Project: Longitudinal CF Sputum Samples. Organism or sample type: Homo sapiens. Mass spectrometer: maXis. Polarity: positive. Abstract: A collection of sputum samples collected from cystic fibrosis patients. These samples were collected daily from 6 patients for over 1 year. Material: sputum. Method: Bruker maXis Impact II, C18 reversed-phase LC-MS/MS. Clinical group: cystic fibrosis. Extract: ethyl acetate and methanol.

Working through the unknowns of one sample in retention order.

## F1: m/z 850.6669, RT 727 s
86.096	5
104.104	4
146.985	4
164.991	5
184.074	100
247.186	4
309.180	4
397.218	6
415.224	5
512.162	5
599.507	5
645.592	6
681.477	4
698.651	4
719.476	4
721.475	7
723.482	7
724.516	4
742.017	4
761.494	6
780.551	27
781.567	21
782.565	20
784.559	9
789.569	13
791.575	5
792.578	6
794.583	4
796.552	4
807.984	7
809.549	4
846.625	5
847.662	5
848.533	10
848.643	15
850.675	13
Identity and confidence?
Ion formula probably C50H93NO7P+.

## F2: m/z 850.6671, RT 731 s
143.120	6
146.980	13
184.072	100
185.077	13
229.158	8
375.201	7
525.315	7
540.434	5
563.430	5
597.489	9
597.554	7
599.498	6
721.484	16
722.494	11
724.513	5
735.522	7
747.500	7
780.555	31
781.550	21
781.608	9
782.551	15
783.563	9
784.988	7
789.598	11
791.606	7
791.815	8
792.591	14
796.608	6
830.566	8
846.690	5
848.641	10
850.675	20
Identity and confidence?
C50H93NO7P+; most likely C50H92NO7P as [M+H]+. No structure assigned.

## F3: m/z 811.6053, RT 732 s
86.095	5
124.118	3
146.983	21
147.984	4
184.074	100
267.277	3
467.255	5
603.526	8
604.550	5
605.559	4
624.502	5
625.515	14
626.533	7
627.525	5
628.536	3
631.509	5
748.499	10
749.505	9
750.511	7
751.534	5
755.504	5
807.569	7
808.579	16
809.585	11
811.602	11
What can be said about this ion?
A weak lead: PC 38:4, C46H84NO8P, [M+H]+. The selected precursor is its M+1 isotope peak.

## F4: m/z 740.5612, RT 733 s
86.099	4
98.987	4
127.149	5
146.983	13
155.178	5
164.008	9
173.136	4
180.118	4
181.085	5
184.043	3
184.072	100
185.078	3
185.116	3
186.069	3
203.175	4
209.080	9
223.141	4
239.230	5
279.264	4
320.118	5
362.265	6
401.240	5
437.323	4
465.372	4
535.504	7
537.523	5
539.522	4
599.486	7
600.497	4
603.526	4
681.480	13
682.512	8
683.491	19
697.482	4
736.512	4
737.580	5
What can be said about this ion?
A weak lead: PC O-34:4, C42H78NO7P, [M+H]+. A better scan would help confirm this.
Peaks:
  146.983 C4H4O4P+
  209.080 C11H13O4+
  537.523 C35H69O3+
  683.491 C38H70NO7P+•

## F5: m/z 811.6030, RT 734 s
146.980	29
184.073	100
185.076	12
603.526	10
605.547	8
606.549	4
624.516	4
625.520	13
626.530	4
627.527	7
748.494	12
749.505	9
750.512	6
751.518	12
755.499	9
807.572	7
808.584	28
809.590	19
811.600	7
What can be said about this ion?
Probably PC 38:4, C46H84NO8P, as [M+H]+. The selected precursor is its M+1 isotope peak.

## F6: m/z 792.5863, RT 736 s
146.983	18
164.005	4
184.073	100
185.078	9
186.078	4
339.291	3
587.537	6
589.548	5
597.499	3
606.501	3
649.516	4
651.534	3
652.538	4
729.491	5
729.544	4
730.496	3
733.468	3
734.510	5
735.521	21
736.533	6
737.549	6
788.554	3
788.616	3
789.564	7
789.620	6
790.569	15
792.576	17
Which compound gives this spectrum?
A weak lead: PC O-38:6, C46H82NO7P, [M+H]+.
Peaks:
  146.983 C4H4O4P+
  587.537 C39H71O3+
  734.510 C42H73NO7P+ (loss of C4H10)
  735.521 C42H74NO7P+•
  737.549 C43H78O7P+ (loss of C3H5N)

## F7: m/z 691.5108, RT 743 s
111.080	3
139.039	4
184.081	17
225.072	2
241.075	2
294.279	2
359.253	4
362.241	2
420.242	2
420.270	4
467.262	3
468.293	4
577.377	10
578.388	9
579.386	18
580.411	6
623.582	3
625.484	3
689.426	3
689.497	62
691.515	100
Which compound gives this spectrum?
Ion formula probably C39H72NaO8+. This ion alone may not settle the call.

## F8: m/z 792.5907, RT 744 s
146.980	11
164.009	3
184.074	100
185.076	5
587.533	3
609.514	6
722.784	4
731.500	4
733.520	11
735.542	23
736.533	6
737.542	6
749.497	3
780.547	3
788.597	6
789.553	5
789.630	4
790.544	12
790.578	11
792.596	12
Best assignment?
A weak lead: PC O-38:6, C46H82NO7P, [M+H]+.

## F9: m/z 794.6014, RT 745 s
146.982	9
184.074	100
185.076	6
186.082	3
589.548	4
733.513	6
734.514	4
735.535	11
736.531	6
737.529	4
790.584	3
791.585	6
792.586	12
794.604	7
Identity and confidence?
Probably PC O-38:5, C46H84NO7P, as [M+H]+. A better scan would help confirm this.
Peaks:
  735.535 C43H76O7P+ (loss of C3H9N)
  794.604 precursor

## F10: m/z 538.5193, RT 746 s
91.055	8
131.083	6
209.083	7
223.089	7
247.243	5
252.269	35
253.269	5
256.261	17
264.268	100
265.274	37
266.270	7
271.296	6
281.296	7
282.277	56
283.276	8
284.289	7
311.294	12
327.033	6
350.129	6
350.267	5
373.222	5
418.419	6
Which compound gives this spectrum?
Probably Cer 34:1;O2, C34H67NO3, as [M+H]+. A better scan would help confirm this.
Peaks:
  252.269 C17H34N+
  264.268 C18H34N+
  311.294 C20H39O2+

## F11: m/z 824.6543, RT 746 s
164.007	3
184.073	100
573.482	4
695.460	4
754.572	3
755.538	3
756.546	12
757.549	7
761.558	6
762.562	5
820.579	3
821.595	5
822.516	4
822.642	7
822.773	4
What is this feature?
A weak lead: PC O-40:4, C48H90NO7P, [M+H]+. A better scan would help confirm this.

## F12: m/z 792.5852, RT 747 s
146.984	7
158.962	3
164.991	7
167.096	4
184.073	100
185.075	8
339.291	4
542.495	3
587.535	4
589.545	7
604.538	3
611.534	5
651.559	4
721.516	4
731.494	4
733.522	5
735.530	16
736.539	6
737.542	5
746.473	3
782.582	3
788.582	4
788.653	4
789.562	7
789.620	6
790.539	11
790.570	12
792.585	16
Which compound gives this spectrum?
A weak lead: PC O-38:6, C46H82NO7P, [M+H]+. A better scan would help confirm this.
Peaks:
  146.984 C4H4O4P+
  735.530 C43H76O7P+ (loss of C3H7N)
  792.585 precursor

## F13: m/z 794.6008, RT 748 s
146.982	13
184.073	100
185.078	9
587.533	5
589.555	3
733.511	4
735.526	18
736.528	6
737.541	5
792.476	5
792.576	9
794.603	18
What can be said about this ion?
C46H85NO7P+; most likely C46H84NO7P as [M+H]+. No structure assigned. A better scan would help confirm this.

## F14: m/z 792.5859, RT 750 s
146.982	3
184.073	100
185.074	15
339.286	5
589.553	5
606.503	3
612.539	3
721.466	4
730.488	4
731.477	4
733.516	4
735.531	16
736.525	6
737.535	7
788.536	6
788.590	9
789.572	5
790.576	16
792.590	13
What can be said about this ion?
A weak lead: PC O-38:6, C46H82NO7P, [M+H]+.
Peaks:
  589.553 C39H73O3+
  733.516 C43H74O7P+ (loss of C3H9N)
  735.531 C43H76O7P+ (loss of C3H7N)
  736.525 C42H75NO7P+ (loss of C4H8)
  792.590 precursor

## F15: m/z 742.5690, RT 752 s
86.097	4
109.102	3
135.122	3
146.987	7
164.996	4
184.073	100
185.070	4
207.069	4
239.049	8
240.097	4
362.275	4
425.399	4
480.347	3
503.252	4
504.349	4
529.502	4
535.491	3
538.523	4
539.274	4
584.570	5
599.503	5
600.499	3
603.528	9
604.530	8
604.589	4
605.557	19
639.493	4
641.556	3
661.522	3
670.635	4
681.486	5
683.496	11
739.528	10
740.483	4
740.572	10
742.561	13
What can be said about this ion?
A weak lead: PC O-34:3, C42H80NO7P, [M+H]+. A better scan would help confirm this.
Peaks:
  599.503 C39H67O4+
  604.530 C38H70NO4+
